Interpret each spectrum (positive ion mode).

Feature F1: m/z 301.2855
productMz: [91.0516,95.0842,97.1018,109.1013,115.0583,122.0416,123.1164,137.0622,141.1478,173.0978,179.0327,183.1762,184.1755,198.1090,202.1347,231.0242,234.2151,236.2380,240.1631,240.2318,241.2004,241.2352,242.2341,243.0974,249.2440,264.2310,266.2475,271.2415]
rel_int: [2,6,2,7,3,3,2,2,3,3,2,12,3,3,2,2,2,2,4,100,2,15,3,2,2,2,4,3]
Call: Ion C17H37N2O2+, likely [M+H]+ of C17H36N2O2; structure open. This scan alone may not settle the call. Elutes at 283 s.
Possible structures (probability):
lauramidopropyl dimethylamine oxide, CCCCCCCCCCCC(=O)NCCC[N+](C)(C)[O-] as [M+H]+, p=35%
N-[3-(2-hydroxyethylamino)propyl]dodecanamide, CCCCCCCCCCCC(=O)NCCCNCCO as [M+H]+, p=5%
3-(dodecanoylamino)propyl-hydroxy-dimethylazanium, CCCCCCCCCCCC(=O)NCCC[N+](C)(C)O as [M]+, p=5%
N-[3-(2-aminoethoxy)propyl]dodecanamide, CCCCCCCCCCCC(=O)NCCCOCCN as [M+H]+, p=3%
not listed, p=52%
Annotated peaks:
240.2318 C15H30NO+ (loss of C2H7NO)
109.1013 C8H13+

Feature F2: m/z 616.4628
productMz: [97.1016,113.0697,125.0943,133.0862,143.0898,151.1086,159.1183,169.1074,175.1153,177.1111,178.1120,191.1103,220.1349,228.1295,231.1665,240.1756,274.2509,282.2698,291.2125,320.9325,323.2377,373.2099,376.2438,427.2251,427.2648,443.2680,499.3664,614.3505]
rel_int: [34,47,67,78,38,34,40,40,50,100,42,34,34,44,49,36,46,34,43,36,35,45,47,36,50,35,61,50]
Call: The ion is C30H66NO11+. This scan alone may not settle the call. Much of the strong signal is not assigned to this ion. Elutes at 354 s.

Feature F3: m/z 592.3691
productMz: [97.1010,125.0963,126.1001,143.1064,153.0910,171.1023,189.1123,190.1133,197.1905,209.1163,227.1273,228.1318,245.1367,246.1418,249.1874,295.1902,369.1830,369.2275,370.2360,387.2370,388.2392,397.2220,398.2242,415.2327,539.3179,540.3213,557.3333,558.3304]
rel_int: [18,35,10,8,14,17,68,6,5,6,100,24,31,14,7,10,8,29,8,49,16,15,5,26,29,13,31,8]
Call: Ion C29H54NO11+, likely [M+NH4]+ of C29H50O11; structure open. This scan alone may not settle the call. Elutes at 309 s.
Annotated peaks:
558.3304 C28H48NO10+ (loss of CH6O)
557.3333 C29H49O10+ (loss of H2O + NH3)
415.2327 C21H35O8+
387.2370 C20H35O7+
369.2275 C20H33O6+
295.1902 C17H27O4+
227.1273 C12H19O4+
209.1163 C12H17O3+
197.1905 C13H25O+
189.1123 C9H17O4+
171.1023 C9H15O3+
153.0910 C9H13O2+
143.1064 C8H15O2+
125.0963 C8H13O+
97.1010 C7H13+

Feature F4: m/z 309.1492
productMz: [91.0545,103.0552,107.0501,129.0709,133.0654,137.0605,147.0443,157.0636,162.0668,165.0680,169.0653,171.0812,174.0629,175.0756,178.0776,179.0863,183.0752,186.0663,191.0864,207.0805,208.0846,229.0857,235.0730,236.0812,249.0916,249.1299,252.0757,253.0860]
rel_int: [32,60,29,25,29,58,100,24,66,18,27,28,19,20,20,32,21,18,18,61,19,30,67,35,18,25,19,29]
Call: Tentative composition C20H21O3+. Elutes at 286 s.
Annotated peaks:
253.0860 C16H13O3+ (loss of C4H8)
249.0916 C17H13O2+ (loss of C3H8O)
229.0857 C14H13O3+ (loss of C6H8)
207.0805 C15H11O+
191.0864 C15H11+
179.0863 C14H11+
178.0776 C14H10+•
175.0756 C11H11O2+
171.0812 C12H11O+
169.0653 C12H9O+
162.0668 C10H10O2+•
147.0443 C9H7O2+
137.0605 C8H9O2+
133.0654 C9H9O+
129.0709 C10H9+
107.0501 C7H7O+
103.0552 C8H7+
91.0545 C7H7+

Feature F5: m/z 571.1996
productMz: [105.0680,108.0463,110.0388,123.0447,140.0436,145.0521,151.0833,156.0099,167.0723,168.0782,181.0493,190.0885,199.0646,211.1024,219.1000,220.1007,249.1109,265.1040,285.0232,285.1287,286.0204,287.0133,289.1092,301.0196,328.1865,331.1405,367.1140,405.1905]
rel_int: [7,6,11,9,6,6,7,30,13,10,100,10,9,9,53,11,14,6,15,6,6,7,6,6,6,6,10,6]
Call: Ion C26H35O14+, likely [M+H]+ of C26H34O14; structure open. Class: Tannins. This scan alone may not settle the call. Elutes at 161 s.
Annotated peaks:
405.1905 C22H29O7+
331.1405 C15H23O8+
301.0196 C11H9O10+
285.1287 C21H17O+
285.0232 C11H9O9+
249.1109 C14H17O4+
181.0493 C9H9O4+
123.0447 C7H7O2+

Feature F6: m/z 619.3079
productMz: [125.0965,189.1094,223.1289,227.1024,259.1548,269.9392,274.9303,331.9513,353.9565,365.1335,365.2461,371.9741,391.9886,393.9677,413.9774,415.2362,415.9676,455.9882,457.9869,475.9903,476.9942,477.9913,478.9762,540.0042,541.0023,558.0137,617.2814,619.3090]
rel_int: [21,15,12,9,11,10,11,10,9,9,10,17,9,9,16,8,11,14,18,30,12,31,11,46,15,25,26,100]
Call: By mass alone: 125.0965 C8H13O+. Elutes at 362 s.

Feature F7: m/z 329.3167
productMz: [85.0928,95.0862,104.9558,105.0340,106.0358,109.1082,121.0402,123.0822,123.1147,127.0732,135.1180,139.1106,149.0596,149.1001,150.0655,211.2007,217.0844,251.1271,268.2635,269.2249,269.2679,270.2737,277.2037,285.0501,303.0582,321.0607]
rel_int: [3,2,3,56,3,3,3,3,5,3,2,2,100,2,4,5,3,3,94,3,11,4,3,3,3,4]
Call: Tentative composition C19H41N2O2+. This scan alone may not settle the call. Elutes at 322 s.

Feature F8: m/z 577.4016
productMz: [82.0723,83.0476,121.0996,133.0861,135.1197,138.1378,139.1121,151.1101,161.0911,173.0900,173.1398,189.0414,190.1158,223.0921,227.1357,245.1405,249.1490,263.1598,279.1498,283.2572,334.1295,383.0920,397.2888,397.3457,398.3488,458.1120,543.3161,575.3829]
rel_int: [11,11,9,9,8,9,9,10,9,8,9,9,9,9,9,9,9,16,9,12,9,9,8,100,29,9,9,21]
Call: By mass alone: 161.0911 C6H13N2O3+, 139.1121 C9H15O+. Elutes at 417 s.

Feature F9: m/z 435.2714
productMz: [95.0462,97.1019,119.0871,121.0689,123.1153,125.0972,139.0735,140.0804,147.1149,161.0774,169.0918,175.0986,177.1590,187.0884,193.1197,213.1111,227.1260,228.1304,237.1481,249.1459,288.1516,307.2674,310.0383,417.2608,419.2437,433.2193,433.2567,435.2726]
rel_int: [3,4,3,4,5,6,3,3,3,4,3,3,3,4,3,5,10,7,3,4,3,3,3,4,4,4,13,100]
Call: Precursor loses H2O to 417.2608. By mass alone: 97.1019 C7H13+. Elutes at 270 s.

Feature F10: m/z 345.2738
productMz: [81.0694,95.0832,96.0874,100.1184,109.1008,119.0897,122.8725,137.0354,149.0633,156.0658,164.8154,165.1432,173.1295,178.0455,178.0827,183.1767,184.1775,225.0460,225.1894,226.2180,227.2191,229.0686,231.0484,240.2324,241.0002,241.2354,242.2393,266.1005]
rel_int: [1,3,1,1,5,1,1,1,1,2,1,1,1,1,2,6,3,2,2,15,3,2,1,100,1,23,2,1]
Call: [M+H]+ of C18H36N2O4; a weak lead is CCCCCCCCCCCC(=O)NCCN(CCO)CC(=O)O or something close to it. This scan alone may not settle the call. Elutes at 283 s.
Possible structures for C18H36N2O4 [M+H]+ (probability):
CCCCCCCCCCCC(=O)NCCN(CCO)CC(=O)O, p=53%
not listed, p=47%
Annotated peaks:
240.2324 C15H30NO+
226.2180 C14H28NO+
109.1008 C8H13+

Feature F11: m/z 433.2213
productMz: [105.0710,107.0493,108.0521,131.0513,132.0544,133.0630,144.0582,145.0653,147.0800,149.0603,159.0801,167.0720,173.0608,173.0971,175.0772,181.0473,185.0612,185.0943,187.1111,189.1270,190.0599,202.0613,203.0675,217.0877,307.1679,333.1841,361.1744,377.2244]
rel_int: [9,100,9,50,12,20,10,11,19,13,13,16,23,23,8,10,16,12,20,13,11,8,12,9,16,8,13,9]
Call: Ion C24H33O7+, likely [M+H]+ of C24H32O7; structure open. Elutes at 218 s.
Possible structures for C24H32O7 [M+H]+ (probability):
Oc1ccc(CCCCC(CCc2ccc(O)cc2)OC2OCC(O)C(O)C2O)cc1, p=24%
not listed, p=76%
Annotated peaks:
333.1841 C23H25O2+
307.1679 C21H23O2+
189.1270 C13H17O+
187.1111 C13H15O+
173.0971 C12H13O+
173.0608 C11H9O2+
159.0801 C11H11O+
149.0603 C9H9O2+
147.0800 C10H11O+
145.0653 C10H9O+
107.0493 C7H7O+

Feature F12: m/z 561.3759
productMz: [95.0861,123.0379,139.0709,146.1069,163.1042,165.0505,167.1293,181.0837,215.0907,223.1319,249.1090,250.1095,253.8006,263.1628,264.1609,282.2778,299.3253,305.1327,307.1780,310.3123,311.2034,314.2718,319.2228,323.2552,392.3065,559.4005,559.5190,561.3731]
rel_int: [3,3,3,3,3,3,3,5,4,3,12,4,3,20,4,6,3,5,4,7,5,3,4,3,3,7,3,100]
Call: Tentative composition C31H54NaO7+. This scan alone may not settle the call. Elutes at 482 s.
Annotated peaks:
561.3731 C31H54NaO7+ (precursor)
323.2552 C18H36NaO3+
319.2228 C18H32NaO3+
249.1090 C12H18NaO4+
215.0907 C10H15O5+
181.0837 C8H14NaO3+
95.0861 C7H11+

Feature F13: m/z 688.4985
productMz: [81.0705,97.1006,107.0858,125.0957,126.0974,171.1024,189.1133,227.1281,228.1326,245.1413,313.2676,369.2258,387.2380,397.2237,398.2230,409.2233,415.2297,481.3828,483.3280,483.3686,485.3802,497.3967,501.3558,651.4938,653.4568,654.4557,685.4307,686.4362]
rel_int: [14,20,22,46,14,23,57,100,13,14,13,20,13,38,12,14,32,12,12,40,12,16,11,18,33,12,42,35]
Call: Tentative composition C37H70NO10+. Elutes at 495 s.
Annotated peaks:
654.4557 C36H64NO9+ (loss of CH6O)
483.3686 C28H51O6+
387.2380 C20H35O7+
369.2258 C20H33O6+
245.1413 C15H19NO2+•
227.1281 C12H19O4+
189.1133 C9H17O4+
171.1024 C9H15O3+
125.0957 C8H13O+
107.0858 C8H11+
97.1006 C7H13+
81.0705 C6H9+

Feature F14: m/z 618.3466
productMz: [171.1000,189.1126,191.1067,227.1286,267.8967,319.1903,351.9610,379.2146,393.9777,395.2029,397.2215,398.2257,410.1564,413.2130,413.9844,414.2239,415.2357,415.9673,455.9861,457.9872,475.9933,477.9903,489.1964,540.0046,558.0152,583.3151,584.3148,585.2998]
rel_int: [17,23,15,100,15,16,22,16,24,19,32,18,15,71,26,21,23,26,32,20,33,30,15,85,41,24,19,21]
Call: The ion is C30H52NO12+. This scan alone may not settle the call. Elutes at 306 s.

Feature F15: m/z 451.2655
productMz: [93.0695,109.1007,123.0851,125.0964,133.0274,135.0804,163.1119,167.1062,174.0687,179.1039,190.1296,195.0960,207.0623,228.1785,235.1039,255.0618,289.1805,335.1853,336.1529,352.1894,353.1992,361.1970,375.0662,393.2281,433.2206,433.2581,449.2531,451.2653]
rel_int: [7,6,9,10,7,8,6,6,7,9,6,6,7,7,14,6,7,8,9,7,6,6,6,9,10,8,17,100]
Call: By mass alone: 125.0964 C8H13O+, 109.1007 C8H13+, 93.0695 C7H9+. Elutes at 222 s.

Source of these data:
Sample origin: Homo sapiens
Mass spectrometer: maXis
Preparation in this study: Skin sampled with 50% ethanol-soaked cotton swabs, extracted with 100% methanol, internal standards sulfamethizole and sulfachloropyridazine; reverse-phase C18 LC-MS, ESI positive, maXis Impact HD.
Run details: extract: methanol 100%; material: face skin swab; treatment: immunosuppressant therapy after organ transplant; time: clinic visit; method: reverse phase C18, ESI positive, maXis Impact HD; clinical group: transplant recipients, chronic illness; side: Left
Title: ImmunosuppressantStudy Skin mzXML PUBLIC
